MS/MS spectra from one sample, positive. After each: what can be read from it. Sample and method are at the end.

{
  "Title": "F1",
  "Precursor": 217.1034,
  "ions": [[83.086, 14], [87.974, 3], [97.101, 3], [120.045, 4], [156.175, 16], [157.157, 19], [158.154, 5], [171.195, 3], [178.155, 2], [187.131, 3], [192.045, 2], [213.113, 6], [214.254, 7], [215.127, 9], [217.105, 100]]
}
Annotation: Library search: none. No formula scored well. Eluted at 647 s.

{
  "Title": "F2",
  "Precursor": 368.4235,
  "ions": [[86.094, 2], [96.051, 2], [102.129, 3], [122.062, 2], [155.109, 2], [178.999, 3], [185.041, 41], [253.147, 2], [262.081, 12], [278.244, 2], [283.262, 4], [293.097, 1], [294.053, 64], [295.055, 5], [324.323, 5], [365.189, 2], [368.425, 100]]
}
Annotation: Best ion formula, uncertain: C25H54N+. A better scan would help confirm this. Some main peaks are unassigned, so the spectrum may be mixed. Eluted at 652 s.

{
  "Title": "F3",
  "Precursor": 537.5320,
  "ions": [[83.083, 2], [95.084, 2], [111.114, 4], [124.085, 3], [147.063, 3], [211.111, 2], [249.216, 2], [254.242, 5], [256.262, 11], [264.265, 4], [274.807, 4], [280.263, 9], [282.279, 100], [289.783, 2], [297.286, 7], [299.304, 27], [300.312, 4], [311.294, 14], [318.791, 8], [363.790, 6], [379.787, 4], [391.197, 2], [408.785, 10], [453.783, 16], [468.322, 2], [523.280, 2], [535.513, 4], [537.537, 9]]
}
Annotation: Best ion formula, uncertain: C34H69N2O2+. Confidence 0.56. Eluted at 649 s.
Peak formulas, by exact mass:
- 256.262: C16H34NO+
- 280.263: C18H34NO+
- 282.279: C18H36NO+
- 299.304: C18H39N2O+
- 311.294: C20H39O2+
- 537.537: C34H69N2O2+ (precursor)
Ranked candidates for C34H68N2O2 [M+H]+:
- N-[2-(hexadecanoylamino)ethyl]hexadecanamide, CCCCCCCCCCCCCCCC(=O)NCCNC(=O)CCCCCCCCCCCCCCC (39%)
- not listed (61%)

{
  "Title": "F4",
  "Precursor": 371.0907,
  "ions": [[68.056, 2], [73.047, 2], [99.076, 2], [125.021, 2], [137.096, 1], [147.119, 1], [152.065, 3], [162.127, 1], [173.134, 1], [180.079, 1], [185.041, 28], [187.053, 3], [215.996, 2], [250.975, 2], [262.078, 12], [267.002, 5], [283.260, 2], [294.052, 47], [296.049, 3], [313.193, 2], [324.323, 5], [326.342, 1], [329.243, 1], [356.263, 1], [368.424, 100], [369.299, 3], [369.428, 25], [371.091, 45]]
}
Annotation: Best ion formula, uncertain: C24H19S2+. Eluted at 634 s.

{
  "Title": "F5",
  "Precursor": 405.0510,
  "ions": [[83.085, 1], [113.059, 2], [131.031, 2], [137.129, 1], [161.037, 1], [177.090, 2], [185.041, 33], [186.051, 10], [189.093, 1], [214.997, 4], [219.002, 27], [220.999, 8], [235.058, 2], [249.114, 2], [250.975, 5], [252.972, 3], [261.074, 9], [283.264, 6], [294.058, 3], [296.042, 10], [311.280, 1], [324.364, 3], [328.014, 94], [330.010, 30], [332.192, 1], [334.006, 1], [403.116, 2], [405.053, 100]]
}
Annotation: Ion C24H18ClS2+, likely [M]+ of C24H18ClS2; structure open. Confidence 0.88. Eluted at 647 s.
Peak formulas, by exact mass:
- 185.041: C12H9S+
- 219.002: C12H8ClS+
- 250.975: C12H8ClS2+
- 296.042: C18H13ClS+•
- 328.014: C18H13ClS2+•
- 405.053: C24H18ClS2+ (precursor)
Ranked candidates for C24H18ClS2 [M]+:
- Clc1ccc(Sc2ccc([S+](c3ccccc3)c3ccccc3)cc2)cc1 (in silico) (18%)
- (4-chlorophenyl)-phenyl-(4-phenylsulfanylphenyl)sulfanium, Clc1ccc([S+](c2ccccc2)c2ccc(Sc3ccccc3)cc2)cc1 (8%)
- not listed (74%)

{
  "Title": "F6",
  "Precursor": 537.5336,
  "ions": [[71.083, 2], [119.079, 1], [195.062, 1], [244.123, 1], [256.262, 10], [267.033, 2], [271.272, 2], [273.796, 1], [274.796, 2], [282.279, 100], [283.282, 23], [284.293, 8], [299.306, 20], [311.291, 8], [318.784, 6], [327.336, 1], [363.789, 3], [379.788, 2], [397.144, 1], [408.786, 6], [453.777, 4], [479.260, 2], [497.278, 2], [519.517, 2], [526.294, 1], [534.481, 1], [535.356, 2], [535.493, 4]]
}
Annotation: Tentatively N-[2-(hexadecanoylamino)ethyl]hexadecanamide, CCCCCCCCCCCCCCCC(=O)NCCNC(=O)CCCCCCCCCCCCCCC or a related isomer (C34H68N2O2, [M+H]+). Likely class: Fatty Acyls. Confidence 0.51. Eluted at 632 s.
Peak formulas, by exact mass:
- 256.262: C16H34NO+
- 282.279: C18H36NO+
- 284.293: C18H38NO+
- 299.306: C18H39N2O+
- 311.291: C20H39O2+
Ranked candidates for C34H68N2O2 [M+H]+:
- N-[2-(hexadecanoylamino)ethyl]hexadecanamide, CCCCCCCCCCCCCCCC(=O)NCCNC(=O)CCCCCCCCCCCCCCC (37%)
- not listed (63%)

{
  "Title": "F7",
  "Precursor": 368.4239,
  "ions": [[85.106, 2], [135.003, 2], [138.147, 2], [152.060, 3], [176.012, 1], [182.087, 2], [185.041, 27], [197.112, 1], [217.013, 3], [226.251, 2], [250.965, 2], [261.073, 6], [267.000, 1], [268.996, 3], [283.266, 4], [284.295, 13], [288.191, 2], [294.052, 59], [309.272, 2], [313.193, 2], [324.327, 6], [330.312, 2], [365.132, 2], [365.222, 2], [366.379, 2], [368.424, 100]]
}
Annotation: Best ion formula, uncertain: C25H54N+. A better scan would help confirm this. Eluted at 635 s.

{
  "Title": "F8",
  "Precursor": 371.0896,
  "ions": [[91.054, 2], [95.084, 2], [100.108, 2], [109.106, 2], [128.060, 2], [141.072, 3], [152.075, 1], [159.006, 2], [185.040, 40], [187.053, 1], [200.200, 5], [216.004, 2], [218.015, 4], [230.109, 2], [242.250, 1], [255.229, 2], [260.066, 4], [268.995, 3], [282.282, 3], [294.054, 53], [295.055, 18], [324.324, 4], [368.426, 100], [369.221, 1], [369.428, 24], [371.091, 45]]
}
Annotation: Best ion formula, uncertain: C24H19S2+. Eluted at 646 s.

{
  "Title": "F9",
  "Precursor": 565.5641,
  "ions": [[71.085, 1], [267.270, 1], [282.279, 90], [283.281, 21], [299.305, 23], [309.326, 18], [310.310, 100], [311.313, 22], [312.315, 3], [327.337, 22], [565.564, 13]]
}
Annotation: Likely N-[2-(hexadecanoylamino)ethyl]octadecanamide, CCCCCCCCCCCCCCCCCC(=O)NCCNC(=O)CCCCCCCCCCCCCCC or a close isomer (C36H72N2O2, [M+H]+). Likely class: Fatty Acyls. Confidence 0.73. Eluted at 635 s.
Peak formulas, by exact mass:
- 282.279: C18H36NO+
- 299.305: C18H39N2O+
- 309.326: C20H41N2+
- 310.310: C20H40NO+
- 327.337: C20H43N2O+
- 565.564: C36H73N2O2+ (precursor)
Ranked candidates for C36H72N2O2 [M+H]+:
- N-[2-(hexadecanoylamino)ethyl]octadecanamide, CCCCCCCCCCCCCCCCCC(=O)NCCNC(=O)CCCCCCCCCCCCCCC (73%)
- not listed (27%)

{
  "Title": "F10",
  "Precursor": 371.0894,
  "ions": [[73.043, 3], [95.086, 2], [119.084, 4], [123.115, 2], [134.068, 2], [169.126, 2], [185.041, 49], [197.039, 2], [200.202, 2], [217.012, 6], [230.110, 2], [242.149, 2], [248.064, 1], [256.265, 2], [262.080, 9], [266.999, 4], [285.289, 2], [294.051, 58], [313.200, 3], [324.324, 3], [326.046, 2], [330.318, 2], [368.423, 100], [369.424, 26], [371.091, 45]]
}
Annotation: Best ion formula, uncertain: C24H19S2+. Eluted at 642 s.

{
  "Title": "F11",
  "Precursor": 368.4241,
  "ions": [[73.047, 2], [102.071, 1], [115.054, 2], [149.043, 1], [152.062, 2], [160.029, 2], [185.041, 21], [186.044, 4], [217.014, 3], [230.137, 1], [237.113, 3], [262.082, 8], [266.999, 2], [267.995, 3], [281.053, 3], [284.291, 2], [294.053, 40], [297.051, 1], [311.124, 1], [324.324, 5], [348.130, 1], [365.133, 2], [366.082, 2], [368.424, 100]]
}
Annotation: Best ion formula, uncertain: C25H54N+. A better scan would help confirm this. Eluted at 634 s.

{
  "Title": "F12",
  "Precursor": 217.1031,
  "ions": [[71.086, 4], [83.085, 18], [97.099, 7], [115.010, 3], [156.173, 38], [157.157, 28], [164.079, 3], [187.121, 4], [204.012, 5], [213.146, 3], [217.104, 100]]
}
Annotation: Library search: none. No formula scored well. Eluted at 637 s.

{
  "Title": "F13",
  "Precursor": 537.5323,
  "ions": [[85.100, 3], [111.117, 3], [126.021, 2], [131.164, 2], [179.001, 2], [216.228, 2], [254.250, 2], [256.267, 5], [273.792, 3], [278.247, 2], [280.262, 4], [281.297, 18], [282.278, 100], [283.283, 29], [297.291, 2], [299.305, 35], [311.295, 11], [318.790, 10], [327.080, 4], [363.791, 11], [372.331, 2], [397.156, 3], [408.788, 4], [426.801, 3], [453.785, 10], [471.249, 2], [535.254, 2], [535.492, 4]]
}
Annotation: Tentatively N-[2-(hexadecanoylamino)ethyl]hexadecanamide, CCCCCCCCCCCCCCCC(=O)NCCNC(=O)CCCCCCCCCCCCCCC or a related isomer (C34H68N2O2, [M+H]+). Likely class: Fatty Acyls. Confidence 0.50. Eluted at 653 s.
Peak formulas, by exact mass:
- 282.278: C18H36NO+
- 299.305: C18H39N2O+
Ranked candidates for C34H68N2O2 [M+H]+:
- N-[2-(hexadecanoylamino)ethyl]hexadecanamide, CCCCCCCCCCCCCCCC(=O)NCCNC(=O)CCCCCCCCCCCCCCC (37%)
- not listed (63%)

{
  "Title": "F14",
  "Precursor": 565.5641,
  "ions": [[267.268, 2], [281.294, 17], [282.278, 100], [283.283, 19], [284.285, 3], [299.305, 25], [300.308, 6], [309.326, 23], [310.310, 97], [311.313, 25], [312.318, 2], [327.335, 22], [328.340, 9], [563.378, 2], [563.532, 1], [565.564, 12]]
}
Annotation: Likely N-[2-(hexadecanoylamino)ethyl]octadecanamide, CCCCCCCCCCCCCCCCCC(=O)NCCNC(=O)CCCCCCCCCCCCCCC or a close isomer (C36H72N2O2, [M+H]+). Confidence 0.73. Eluted at 637 s.
Peak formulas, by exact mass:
- 281.294: C18H37N2+
- 282.278: C18H36NO+
- 299.305: C18H39N2O+
- 309.326: C20H41N2+
- 310.310: C20H40NO+
- 327.335: C20H43N2O+
- 565.564: C36H73N2O2+ (precursor)
Ranked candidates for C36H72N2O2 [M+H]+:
- N-[2-(hexadecanoylamino)ethyl]octadecanamide, CCCCCCCCCCCCCCCCCC(=O)NCCNC(=O)CCCCCCCCCCCCCCC (73%)
- not listed (27%)

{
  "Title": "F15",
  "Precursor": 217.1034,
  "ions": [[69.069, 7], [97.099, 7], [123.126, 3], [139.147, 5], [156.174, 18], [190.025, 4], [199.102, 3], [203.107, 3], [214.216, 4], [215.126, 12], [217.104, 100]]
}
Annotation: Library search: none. No formula scored well. Eluted at 645 s.

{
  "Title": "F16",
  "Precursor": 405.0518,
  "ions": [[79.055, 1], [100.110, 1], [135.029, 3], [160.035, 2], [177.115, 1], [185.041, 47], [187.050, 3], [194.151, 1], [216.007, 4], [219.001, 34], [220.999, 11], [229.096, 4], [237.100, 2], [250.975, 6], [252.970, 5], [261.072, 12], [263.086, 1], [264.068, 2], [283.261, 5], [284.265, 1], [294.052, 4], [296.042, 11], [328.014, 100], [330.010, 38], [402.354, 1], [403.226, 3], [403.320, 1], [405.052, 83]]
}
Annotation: Ion C24H18ClS2+, likely [M]+ of C24H18ClS2; structure open. Confidence 0.88. Eluted at 643 s.
Peak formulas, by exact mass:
- 185.041: C12H9S+
- 219.001: C12H8ClS+
- 250.975: C12H8ClS2+
- 261.072: C18H13S+
- 296.042: C18H13ClS+•
- 328.014: C18H13ClS2+•
- 405.052: C24H18ClS2+ (precursor)
Ranked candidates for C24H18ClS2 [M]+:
- Clc1ccc(Sc2ccc([S+](c3ccccc3)c3ccccc3)cc2)cc1 (in silico) (18%)
- (4-chlorophenyl)-phenyl-(4-phenylsulfanylphenyl)sulfanium, Clc1ccc([S+](c2ccccc2)c2ccc(Sc3ccccc3)cc2)cc1 (8%)
- not listed (74%)

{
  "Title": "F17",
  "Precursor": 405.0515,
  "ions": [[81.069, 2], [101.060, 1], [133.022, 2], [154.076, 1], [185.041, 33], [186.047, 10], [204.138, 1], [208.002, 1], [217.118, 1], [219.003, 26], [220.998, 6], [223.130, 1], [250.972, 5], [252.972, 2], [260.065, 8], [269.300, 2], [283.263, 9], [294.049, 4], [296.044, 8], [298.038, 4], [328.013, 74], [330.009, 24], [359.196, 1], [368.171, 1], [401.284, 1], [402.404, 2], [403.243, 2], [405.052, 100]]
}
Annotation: Ion C24H18ClS2+, likely [M]+ of C24H18ClS2; structure open. Confidence 0.87. Eluted at 645 s.
Peak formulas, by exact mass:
- 185.041: C12H9S+
- 219.003: C12H8ClS+
- 250.972: C12H8ClS2+
- 260.065: C18H12S+•
- 328.013: C18H13ClS2+•
- 405.052: C24H18ClS2+ (precursor)
Ranked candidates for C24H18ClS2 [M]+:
- Clc1ccc(Sc2ccc([S+](c3ccccc3)c3ccccc3)cc2)cc1 (in silico) (18%)
- (4-chlorophenyl)-phenyl-(4-phenylsulfanylphenyl)sulfanium, Clc1ccc([S+](c2ccccc2)c2ccc(Sc3ccccc3)cc2)cc1 (8%)
- not listed (74%)

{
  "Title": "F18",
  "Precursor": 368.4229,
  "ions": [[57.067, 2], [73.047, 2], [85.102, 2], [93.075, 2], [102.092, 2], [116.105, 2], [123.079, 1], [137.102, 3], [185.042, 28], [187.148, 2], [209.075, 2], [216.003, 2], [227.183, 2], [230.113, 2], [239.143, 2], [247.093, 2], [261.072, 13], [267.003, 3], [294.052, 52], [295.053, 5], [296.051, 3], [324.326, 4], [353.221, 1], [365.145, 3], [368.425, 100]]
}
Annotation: Best ion formula, uncertain: C25H54N+. A better scan would help confirm this. Eluted at 651 s.

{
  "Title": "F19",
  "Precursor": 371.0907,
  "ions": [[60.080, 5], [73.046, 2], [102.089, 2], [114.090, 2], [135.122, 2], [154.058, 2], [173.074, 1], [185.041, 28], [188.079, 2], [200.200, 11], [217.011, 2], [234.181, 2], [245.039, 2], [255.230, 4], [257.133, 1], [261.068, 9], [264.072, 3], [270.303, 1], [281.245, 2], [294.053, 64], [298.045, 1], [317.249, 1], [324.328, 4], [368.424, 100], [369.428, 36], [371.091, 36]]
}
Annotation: Best ion formula, uncertain: C24H19S2+. Some main peaks are unassigned, so the spectrum may be mixed. Eluted at 644 s.

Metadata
Instrument: impact
Run details: run type: standard
Study: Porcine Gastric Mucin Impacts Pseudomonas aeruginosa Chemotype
Tags: mucin, porcine gastric mucin, artificial sputum medium, ASM
